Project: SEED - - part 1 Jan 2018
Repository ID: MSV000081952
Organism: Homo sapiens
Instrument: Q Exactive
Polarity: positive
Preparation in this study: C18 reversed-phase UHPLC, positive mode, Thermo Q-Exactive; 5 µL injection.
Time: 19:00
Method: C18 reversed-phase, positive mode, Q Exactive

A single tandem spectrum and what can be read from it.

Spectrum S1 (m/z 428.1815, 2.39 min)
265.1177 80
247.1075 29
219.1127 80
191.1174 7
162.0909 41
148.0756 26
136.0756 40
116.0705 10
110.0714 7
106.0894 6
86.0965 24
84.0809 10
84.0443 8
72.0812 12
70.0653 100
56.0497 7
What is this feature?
Tentative formulas, best first: C22H26N3O6+ (score 0.62, explains 97%). The first would be C22H25N3O6 as [M+H]+. Under C22H26N3O6+: fragment formulas: 265.1177 C13H17N2O4+, 247.1075 C13H15N2O3+, 219.1127 C12H15N2O2+, 191.1174 C11H15N2O+, 162.0909 C10H12NO+, 148.0756 C9H10NO+, 136.0756 C8H10NO+, 116.0705 C5H10NO2+, 110.0714 C5H8N3+, 86.0965 C5H12N+, 84.0809 C5H10N+, 84.0443 C4H6NO+, 72.0812 C4H10N+, 70.0653 C4H8N+, 56.0497 C3H6N+.
